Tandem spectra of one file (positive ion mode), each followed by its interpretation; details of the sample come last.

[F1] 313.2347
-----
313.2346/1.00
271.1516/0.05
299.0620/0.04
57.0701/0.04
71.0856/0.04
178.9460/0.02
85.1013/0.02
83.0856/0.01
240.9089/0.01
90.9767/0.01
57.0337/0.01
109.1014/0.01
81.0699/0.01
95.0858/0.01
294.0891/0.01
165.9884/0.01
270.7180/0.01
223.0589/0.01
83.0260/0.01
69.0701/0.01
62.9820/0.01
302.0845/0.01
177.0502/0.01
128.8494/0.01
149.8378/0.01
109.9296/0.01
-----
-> By mass alone: 85.1013 C6H13+, 71.0856 C5H11+, 57.0701 C4H9+. No formula scored well. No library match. Retention 22.2 min.

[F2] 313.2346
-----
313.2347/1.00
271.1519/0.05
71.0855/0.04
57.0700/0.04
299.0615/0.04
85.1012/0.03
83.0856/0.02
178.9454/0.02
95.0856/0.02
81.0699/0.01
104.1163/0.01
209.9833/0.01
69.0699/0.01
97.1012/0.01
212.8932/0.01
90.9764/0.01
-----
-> By mass alone: 85.1012 C6H13+, 71.0855 C5H11+, 57.0700 C4H9+. No formula scored well. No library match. Retention 22.7 min.

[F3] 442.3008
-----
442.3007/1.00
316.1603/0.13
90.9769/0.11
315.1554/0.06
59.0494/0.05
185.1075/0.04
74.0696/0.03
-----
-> Composition C26H42NaO4+; not identified further. What was isolated is the M+1 isotope of that ion. Retention 23.3 min.

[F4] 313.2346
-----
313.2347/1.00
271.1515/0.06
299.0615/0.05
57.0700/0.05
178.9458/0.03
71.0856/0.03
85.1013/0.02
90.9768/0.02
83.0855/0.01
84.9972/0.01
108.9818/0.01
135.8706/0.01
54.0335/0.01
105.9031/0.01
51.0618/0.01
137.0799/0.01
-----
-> By mass alone: 85.1013 C6H13+, 71.0856 C5H11+, 57.0700 C4H9+. No formula scored well. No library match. Retention 23.4 min.

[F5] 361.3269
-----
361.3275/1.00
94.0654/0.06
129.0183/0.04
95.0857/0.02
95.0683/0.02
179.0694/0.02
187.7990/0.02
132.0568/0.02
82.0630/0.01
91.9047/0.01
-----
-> By mass alone: 95.0857 C7H11+, 94.0654 C6H8N+. No formula scored well. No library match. Retention 23.6 min.

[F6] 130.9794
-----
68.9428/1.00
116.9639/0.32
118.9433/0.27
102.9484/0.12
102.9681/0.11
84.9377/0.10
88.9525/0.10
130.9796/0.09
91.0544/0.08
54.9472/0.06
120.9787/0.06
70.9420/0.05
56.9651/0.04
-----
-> Reads as inorganic or metal-containing ion. Confidence 0.80. Retention 25.5 min.

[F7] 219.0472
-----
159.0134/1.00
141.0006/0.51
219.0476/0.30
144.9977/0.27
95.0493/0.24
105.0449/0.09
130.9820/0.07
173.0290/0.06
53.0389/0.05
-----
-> Precursor loses C6H6 to 141.0006. Composition C12H11O2S+; not identified further. Retention 26.6 min.

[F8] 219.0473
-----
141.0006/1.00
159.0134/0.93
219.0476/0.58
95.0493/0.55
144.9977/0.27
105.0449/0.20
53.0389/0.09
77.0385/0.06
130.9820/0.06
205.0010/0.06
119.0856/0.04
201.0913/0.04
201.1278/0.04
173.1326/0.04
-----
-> Precursor loses C6H6 to 141.0006. Assigned ions: 141.0006 C6H5O2S+, 95.0493 C6H7O+, 53.0389 C4H5+. [M+H]+ of C12H10O2S; probably Diphenylsulfone, O=S(=O)(c1ccccc1)c1ccccc1 or a near isomer. Likely class: Benzene and substituted derivatives. Confidence 0.82. Retention 28.1 min.
Chance of each structure for C12H10O2S [M+H]+: Diphenylsulfone, O=S(=O)(c1ccccc1)c1ccccc1 (44%); other (56%)

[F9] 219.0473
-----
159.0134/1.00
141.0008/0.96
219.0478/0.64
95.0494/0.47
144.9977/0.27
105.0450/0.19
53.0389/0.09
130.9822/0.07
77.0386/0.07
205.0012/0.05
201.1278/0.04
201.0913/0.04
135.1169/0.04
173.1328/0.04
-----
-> Precursor loses C6H6 to 141.0008. Fragments: 141.0008 C6H5O2S+, 95.0494 C6H7O+. Composition C12H11O2S+; not identified further. Retention 28.9 min.

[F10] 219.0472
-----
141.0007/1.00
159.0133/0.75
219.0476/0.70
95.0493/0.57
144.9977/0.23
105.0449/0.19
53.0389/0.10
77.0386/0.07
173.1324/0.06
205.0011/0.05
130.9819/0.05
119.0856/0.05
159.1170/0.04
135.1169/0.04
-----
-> Precursor loses C6H6 to 141.0007. Peaks explained: 141.0007 C6H5O2S+, 95.0493 C6H7O+, 53.0389 C4H5+. [M+H]+ of C12H10O2S; probably Diphenylsulfone, O=S(=O)(c1ccccc1)c1ccccc1 or a near isomer. Likely class: Benzene and substituted derivatives. Confidence 0.83. Retention 29.5 min.
Chance of each structure for C12H10O2S [M+H]+: Diphenylsulfone, O=S(=O)(c1ccccc1)c1ccccc1 (45%); other (55%)

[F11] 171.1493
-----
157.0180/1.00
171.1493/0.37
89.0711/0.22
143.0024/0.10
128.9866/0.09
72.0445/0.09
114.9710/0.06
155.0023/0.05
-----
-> Fragment formulas: 89.0711 C3H9N2O+, 72.0445 C3H6NO+. Ion formula probably C9H19N2O+. Much of the strong signal is not assigned to this ion. Retention 30.0 min.

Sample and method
Acquired on: Q Exactive HF
Material: river surface water
Method: LC-HRMS Q Exactive HF, positive mode
Setting: river, Luxembourg monitoring
Extract: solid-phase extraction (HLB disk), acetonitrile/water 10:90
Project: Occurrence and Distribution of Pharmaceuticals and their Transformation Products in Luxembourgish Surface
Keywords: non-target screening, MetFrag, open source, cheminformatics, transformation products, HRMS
